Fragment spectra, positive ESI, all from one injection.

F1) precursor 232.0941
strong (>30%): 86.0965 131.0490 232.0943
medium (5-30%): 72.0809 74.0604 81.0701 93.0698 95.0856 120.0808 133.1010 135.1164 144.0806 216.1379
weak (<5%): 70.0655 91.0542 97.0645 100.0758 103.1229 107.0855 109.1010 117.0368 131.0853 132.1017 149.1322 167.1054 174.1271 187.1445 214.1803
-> Best ion formula, uncertain: C11H15NNaO3+. Confidence 0.55. RT 2.3 min.
Peaks: 232.0943 precursor | 144.0806 C10H10N+ loss of CH5NaO3 | 135.1164 C10H15+ loss of CNNaO3 | 133.1010 C10H13+ loss of CH2NNaO3 | 131.0490 C9H7O+ | 120.0808 C8H10N+ | 109.1010 C8H13+ | 107.0855 C8H11+ | 100.0758 C5H10NO+ | 97.0645 C6H9O+ | 95.0856 C7H11+ | 93.0698 C7H9+ | 86.0965 C5H12N+ | 81.0701 C6H9+ | 74.0604 C3H8NO+ | 72.0809 C4H10N+

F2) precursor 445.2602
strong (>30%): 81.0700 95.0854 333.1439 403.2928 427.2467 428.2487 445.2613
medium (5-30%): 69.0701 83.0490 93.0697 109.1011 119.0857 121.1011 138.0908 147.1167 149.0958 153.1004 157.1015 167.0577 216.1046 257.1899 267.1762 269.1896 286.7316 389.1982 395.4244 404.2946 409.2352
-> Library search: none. No confident formula. Precursor loses C4H8 to 389.1982. Fragments with one fitting formula: 157.1015 C12H13+, 147.1167 C11H15+, 121.1011 C9H13+, 119.0857 C9H11+, 109.1011 C8H13+, 95.0854 C7H11+, 93.0697 C7H9+, 81.0700 C6H9+, 69.0701 C5H9+. RT 4.2 min.

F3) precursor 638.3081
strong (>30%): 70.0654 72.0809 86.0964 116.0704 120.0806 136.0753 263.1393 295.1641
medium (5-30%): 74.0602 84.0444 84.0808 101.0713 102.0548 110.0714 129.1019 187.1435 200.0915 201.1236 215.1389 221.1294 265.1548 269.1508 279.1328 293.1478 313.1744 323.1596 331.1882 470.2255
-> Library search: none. No confident formula. Fragments with one fitting formula: 120.0806 C8H10N+, 116.0704 C5H10NO2+, 102.0548 C4H8NO2+, 101.0713 C4H9N2O+, 86.0964 C5H12N+, 84.0808 C5H10N+, 84.0444 C4H6NO+, 74.0602 C3H8NO+, 72.0809 C4H10N+, 70.0654 C4H8N+. RT 2.4 min.

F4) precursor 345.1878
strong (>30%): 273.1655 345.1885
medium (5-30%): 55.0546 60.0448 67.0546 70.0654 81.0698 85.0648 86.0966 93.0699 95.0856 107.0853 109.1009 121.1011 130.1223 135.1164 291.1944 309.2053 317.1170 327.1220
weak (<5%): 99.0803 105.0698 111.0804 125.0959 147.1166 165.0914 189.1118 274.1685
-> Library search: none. No confident formula. Fragments with one fitting formula: 147.1166 C11H15+, 135.1164 C10H15+, 121.1011 C9H13+, 109.1009 C8H13+, 107.0853 C8H11+, 105.0698 C8H9+, 95.0856 C7H11+, 93.0699 C7H9+, 86.0966 C5H12N+, 85.0648 C5H9O+, 81.0698 C6H9+, 70.0654 C4H8N+, 67.0546 C5H7+, 60.0448 C2H6NO+, 55.0546 C4H7+. RT 3.1 min.

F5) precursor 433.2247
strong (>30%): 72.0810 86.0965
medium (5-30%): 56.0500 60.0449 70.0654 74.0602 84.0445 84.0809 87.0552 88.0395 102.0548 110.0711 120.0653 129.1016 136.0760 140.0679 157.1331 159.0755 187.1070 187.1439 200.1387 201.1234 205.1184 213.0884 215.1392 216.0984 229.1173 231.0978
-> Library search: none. No confident formula. Fragments with one fitting formula: 159.0755 C6H11N2O3+, 136.0760 C8H10NO+, 120.0653 C4H10NO3+, 110.0711 C5H8N3+, 102.0548 C4H8NO2+, 88.0395 C3H6NO2+, 87.0552 C3H7N2O+, 86.0965 C5H12N+, 84.0809 C5H10N+, 84.0445 C4H6NO+, 74.0602 C3H8NO+, 72.0810 C4H10N+, 70.0654 C4H8N+, 60.0449 C2H6NO+, 56.0500 C3H6N+. RT 0.7 min.

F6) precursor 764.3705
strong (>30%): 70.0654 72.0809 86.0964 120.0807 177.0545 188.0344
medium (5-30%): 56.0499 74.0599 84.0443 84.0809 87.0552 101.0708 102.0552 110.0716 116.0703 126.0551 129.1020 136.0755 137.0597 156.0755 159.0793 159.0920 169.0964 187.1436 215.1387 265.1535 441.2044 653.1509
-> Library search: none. No confident formula. Fragments with one fitting formula: 126.0551 C6H8NO2+, 120.0807 C8H10N+, 116.0703 C5H10NO2+, 102.0552 C4H8NO2+, 101.0708 C4H9N2O+, 87.0552 C3H7N2O+, 86.0964 C5H12N+, 84.0809 C5H10N+, 84.0443 C4H6NO+, 74.0599 C3H8NO+, 72.0809 C4H10N+, 70.0654 C4H8N+, 56.0499 C3H6N+. RT 2.6 min.

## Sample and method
Species: Mus musculus
Instrument: Q Exactive
Study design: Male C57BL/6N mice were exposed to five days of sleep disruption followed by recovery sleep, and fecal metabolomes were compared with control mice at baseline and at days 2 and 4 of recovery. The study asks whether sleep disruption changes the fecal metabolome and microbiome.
Strain: C57BL/6N
Material: feces
Method: C18 UHPLC, Q Exactive, positive mode
Study: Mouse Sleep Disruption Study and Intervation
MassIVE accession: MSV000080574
